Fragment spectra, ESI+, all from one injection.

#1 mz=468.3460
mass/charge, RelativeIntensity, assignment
466.3269, 100, 
468.3408, 39, C23H51NO6P+ (precursor)
425.3011, 39, C21H46O6P+ (C2H5N lost)
294.3152, 38, C20H40N+
312.3248, 19, C20H42NO+
450.3390, 14, C23H49NO5P+ (H2O lost)
426.3012, 12, C20H45NO6P+ (C3H6 lost)
448.3153, 9, 
246.1875, 9, C16H24NO+
327.3196, 7, 
328.3258, 7, 
295.3182, 6, 
245.1881, 6, C17H25O+
173.0233, 6, 
407.2937, 6, C21H44O5P+ (C2H7NO lost)
449.3237, 6, 
155.0104, 5, C3H8O5P+
184.0739, 5, 
451.3340, 4, 
427.3075, 4, 
249.1887, 4, 
Result: The ion is C23H51NO6P+. tR 508 s.

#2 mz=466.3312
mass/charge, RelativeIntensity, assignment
466.3288, 100, C23H49NO6P+ (precursor)
294.3144, 68, C20H40N+
245.1859, 26, 
312.3265, 25, C20H42NO+
231.1749, 15, C16H23O+
425.2984, 14, C21H46O6P+ (C2H3N lost)
295.3179, 13, 
449.3177, 12, 
98.9845, 9, H4O4P+
239.1972, 9, 
426.3042, 9, 
223.2039, 9, C15H27O+
142.0273, 8, 
450.3377, 8, 
261.1815, 8, 
155.0112, 7, 
448.3121, 7, 
183.1371, 7, C11H19O2+
263.1960, 7, 
392.2953, 6, C20H43NO4P+ (C3H6O2 lost)
135.0853, 6, 
109.1115, 6, 
249.1793, 6, 
133.0840, 6, 
423.2839, 6, C21H44O6P+ (C2H5N lost)
283.1787, 6, 
463.3610, 6, 
224.2148, 5, 
296.3244, 5, 
463.3023, 5, 
164.0808, 5, 
184.0681, 5, 
459.8155, 5, 
213.2690, 4, 
329.2008, 4, 
133.1070, 4, 
Result: Best ion formula, uncertain: C23H49NO6P+. Class: Glycerophospholipids. tR 510 s.

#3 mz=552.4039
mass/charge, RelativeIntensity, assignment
184.0734, 100, 
552.4008, 98, C28H59NO7P+ (precursor)
550.3847, 47, 
104.1075, 24, C5H14NO+
124.9993, 18, C2H6O4P+
239.1987, 11, C15H27O2+
185.0749, 7, 
369.3386, 7, C23H45O3+
297.2394, 6, C18H33O3+
311.2591, 6, C19H35O3+
258.1078, 6, C8H21NO6P+
534.3903, 6, C28H57NO6P+ (H2O lost)
221.1401, 5, 
166.0613, 5, C5H13NO3P+
105.1089, 5, 
298.2517, 5, C21H32N+
173.0836, 4, 
95.0837, 4, C7H11+
133.0840, 4, 
Result: C28H59NO7P+; most likely C28H58NO7P as [M+H]+. No structure assigned. Class: Glycerophospholipids. tR 510 s.

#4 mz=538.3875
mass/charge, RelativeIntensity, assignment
184.0736, 100, 
538.3860, 38, C27H57NO7P+ (precursor)
536.4106, 29, 
185.0835, 16, 
312.2630, 14, 
311.2515, 13, 
429.7577, 12, 
104.1057, 12, C5H14NO+
125.0003, 11, C2H6O4P+
394.7682, 11, 
168.0807, 10, C12H10N+
249.1467, 10, C15H21O3+
297.2410, 10, C18H33O3+
395.3074, 10, 
177.1380, 9, 
374.1953, 9, 
316.2610, 9, 
315.2379, 9, 
200.0027, 9, 
223.2061, 9, C15H27O+
535.2655, 9, 
471.2811, 9, 
105.0823, 9, 
325.2219, 8, 
150.0743, 8, C5H12NO4+
166.0645, 8, 
433.0674, 8, 
236.9390, 8, 
258.1129, 8, 
289.1505, 8, 
333.1681, 7, 
307.2550, 6, 
520.3704, 6, C27H55NO6P+ (H2O lost)
319.1877, 6, 
Result: C27H57NO7P+; most likely C27H56NO7P as [M+H]+. No structure assigned. tR 515 s.

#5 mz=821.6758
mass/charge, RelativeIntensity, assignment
184.0728, 100, 
821.6714, 41, C45H94N2O8P+ (precursor)
185.0755, 22, 
104.1054, 13, C5H14NO+
532.3732, 11, 
336.6688, 10, 
379.2831, 9, 
473.3026, 9, C20H46N2O8P+
395.3237, 8, C23H43N2O3+
819.6788, 8, 
421.3441, 8, 
560.2625, 8, 
129.0698, 8, C10H9+
223.1393, 8, 
451.2644, 8, 
433.2890, 7, 
364.2843, 6, C22H38NO3+
818.5627, 6, 
507.2615, 6, 
459.2937, 6, 
819.5139, 6, 
819.2931, 5, 
Result: Probably PC 37:0, C45H90NO8P, as [M+NH4]+. tR 517 s.

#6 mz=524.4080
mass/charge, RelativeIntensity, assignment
524.4069, 100, C27H59NO6P+ (precursor)
184.0722, 38, 
104.1060, 34, C5H14NO+
522.3923, 28, 
124.9992, 15, C2H6O4P+
301.1494, 10, 
267.2313, 8, C17H31O2+
240.1030, 8, 
185.0709, 7, 
166.0672, 7, 
237.2242, 7, C16H29O+
269.1872, 7, 
302.2128, 6, 
416.3135, 5, 
436.3266, 5, 
352.1884, 5, 
98.9849, 4, H4O4P+
283.2071, 4, C20H27O+
287.2000, 4, C19H27O2+
105.1092, 4, 
125.1318, 4, C9H17+
509.4082, 4, 
291.2304, 4, 
259.2078, 3, C18H27O+
471.1579, 3, 
Result: C27H59NO6P+; most likely C27H58NO6P as [M+H]+. No structure assigned. tR 534 s.

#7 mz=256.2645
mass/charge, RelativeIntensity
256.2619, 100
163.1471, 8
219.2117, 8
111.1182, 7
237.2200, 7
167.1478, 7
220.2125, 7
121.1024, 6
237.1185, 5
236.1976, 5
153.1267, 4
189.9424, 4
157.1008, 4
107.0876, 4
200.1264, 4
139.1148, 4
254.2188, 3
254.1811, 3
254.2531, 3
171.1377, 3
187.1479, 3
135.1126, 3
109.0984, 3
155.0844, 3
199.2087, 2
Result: Best ion formula, uncertain: C16H34NO+. This scan alone may not settle the call. tR 538 s.

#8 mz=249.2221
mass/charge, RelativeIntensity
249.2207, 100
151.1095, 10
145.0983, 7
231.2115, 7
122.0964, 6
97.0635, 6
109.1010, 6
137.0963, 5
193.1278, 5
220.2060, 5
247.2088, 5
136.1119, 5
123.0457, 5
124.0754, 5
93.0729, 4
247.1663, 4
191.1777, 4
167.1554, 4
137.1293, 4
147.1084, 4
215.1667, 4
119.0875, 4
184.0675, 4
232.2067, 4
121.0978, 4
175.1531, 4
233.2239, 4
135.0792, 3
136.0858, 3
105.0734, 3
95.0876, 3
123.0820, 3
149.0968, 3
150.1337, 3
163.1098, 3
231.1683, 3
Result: Best ion formula, uncertain: C17H29O+. This scan alone may not settle the call. tR 539 s.

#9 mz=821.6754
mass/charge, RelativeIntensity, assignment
184.0725, 100, 
821.6725, 35, C45H94N2O8P+ (precursor)
481.2917, 16, C23H46O8P+
168.0789, 10, 
124.9996, 8, 
819.7201, 8, 
819.2993, 7, 
495.3105, 7, C24H48O8P+
783.5478, 6, 
356.2045, 6, 
185.0750, 6, 
378.3374, 5, C24H44NO2+
220.0485, 5, 
440.2653, 5, 
463.3061, 5, 
819.5925, 4, 
328.0723, 4, 
212.0972, 4, 
776.3384, 4, 
473.1221, 4, 
674.5189, 4, 
231.1298, 4, 
358.2004, 4, 
754.4896, 4, 
Result: Best ion formula, uncertain: C45H94N2O8P+. tR 548 s.

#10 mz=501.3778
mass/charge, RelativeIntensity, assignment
501.3769, 100, C26H54NaO7+ (precursor)
251.2365, 88, 
252.2391, 34, 
237.2189, 14, 
249.2190, 12, 
184.0681, 12, 
125.0949, 10, 
197.0799, 9, 
250.2223, 7, 
107.0871, 6, C8H11+
313.1666, 6, 
287.1009, 6, 
398.7932, 6, 
204.1857, 5, 
153.0270, 5, 
134.0885, 5, 
488.3401, 5, 
289.2093, 5, 
181.1541, 4, 
139.1102, 4, 
436.7734, 4, 
295.2170, 4, 
238.2176, 4, 
290.2184, 4, 
223.2009, 4, C13H28NaO+
224.2055, 4, 
267.2332, 4, C17H31O2+
273.2181, 4, 
241.0698, 4, 
439.3456, 4, 
499.3321, 4, 
Result: C26H54NaO7+; most likely C26H54O7 as [M+Na]+. No structure assigned. Another ion of the same compound would help confirm this. tR 551 s.

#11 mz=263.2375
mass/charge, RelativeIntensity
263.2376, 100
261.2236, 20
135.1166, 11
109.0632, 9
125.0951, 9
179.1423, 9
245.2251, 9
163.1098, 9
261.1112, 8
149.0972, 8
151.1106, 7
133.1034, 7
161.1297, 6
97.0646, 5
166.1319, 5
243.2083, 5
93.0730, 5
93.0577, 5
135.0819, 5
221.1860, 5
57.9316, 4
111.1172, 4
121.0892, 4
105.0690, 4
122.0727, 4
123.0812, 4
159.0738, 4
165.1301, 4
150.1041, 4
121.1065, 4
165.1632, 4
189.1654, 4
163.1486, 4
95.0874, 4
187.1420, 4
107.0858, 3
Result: Best ion formula, uncertain: C18H31O+. tR 552 s.

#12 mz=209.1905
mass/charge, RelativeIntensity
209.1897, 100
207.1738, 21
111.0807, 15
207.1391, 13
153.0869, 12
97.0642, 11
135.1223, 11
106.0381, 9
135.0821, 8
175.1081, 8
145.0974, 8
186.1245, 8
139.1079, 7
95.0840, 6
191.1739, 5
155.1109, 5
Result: Best ion formula, uncertain: C14H25O+. tR 552 s.

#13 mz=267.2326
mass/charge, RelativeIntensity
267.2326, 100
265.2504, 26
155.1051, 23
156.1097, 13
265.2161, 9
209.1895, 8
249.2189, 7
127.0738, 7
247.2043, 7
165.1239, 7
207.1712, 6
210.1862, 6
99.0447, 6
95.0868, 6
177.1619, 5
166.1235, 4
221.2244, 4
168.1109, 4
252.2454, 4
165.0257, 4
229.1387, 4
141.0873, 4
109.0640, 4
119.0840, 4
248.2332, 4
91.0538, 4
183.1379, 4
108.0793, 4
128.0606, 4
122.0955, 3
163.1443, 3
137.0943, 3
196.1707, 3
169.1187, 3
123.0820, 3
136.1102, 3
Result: Best ion formula, uncertain: C17H31O2+. tR 553 s.

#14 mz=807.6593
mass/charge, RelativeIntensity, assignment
184.0735, 100, 
807.6591, 35, C44H92N2O8P+ (precursor)
185.0755, 14, 
502.3117, 10, 
277.1755, 8, C12H25N2O5+
504.3344, 8, 
495.3075, 8, C24H48O8P+
805.5048, 7, 
804.4587, 7, 
805.6309, 6, 
451.3188, 6, C23H48O6P+
113.1408, 6, 
378.3270, 5, 
505.3421, 5, 
110.0587, 4, C6H8NO+
338.2179, 4, 
166.0619, 4, C5H13NO3P+
411.2566, 4, 
449.2156, 4, 
107.9285, 4, 
379.3102, 4, 
514.2309, 4, 
Result: C44H92N2O8P+; most likely C44H88NO8P as [M+NH4]+. No structure assigned. tR 560 s.

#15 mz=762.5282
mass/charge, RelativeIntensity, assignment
184.0743, 100, 
762.5241, 62, C40H77NO10P+ (precursor)
451.3167, 12, C23H48O6P+
337.1047, 11, 
333.1642, 11, 
335.2138, 11, 
145.0997, 10, C11H13+
448.2466, 10, C21H39NO7P+
748.4901, 10, 
334.1650, 9, 
335.2820, 9, 
439.3135, 9, 
553.2189, 9, 
185.0764, 8, 
124.9979, 8, 
149.0941, 8, 
369.2967, 8, C22H41O4+
179.1075, 8, C11H15O2+
307.1887, 8, C18H27O4+
422.7374, 8, 
446.3076, 8, 
452.3064, 8, 
623.4949, 8, 
331.2844, 7, C19H39O4+
546.3129, 7, C27H49NO8P+
760.4827, 7, 
759.5182, 7, 
337.2151, 6, 
401.2380, 6, 
451.2681, 6, 
336.2354, 6, 
311.2596, 5, C19H35O3+
335.1804, 5, 
427.2450, 5, C19H40O8P+
730.5603, 5, 
433.1740, 5, 
Result: Best ion formula, uncertain: C40H77NO10P+. Class: Glycerophospholipids. tR 561 s.

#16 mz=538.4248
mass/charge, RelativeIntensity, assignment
538.4233, 100, C28H61NO6P+ (precursor)
184.0737, 43, 
104.1067, 38, C5H14NO+
125.0002, 11, C2H6O4P+
105.1116, 9, 
273.2167, 5, 
166.0627, 4, C5H13NO3P+
308.3283, 3, C21H42N+
310.2031, 3, 
530.1961, 3, 
165.1507, 3, 
415.1171, 3, 
176.0359, 3, 
249.1215, 3, 
286.7537, 3, 
185.0782, 2, 
292.2695, 2, 
536.8611, 2, 
383.2050, 2, 
437.7775, 2, 
536.4121, 2, 
98.9849, 2, H4O4P+
291.2211, 2, 
282.2755, 2, 
126.0025, 2, 
163.1127, 2, C11H15O+
223.0915, 2, 
223.2043, 2, C15H27O+
186.1347, 2, 
287.2372, 2, C20H31O+
61.9772, 2, 
285.2231, 2, C20H29O+
503.3535, 2, 
536.3038, 2, 
Result: A weak lead: LPC O-20:0, C28H60NO6P, [M+H]+. tR 564 s.

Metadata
Organism or sample type: Cyanobacteria
Instrument: maXis
Preparation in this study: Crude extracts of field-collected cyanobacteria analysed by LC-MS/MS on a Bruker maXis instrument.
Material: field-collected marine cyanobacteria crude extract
Method: maXis LC-MS/MS
Project: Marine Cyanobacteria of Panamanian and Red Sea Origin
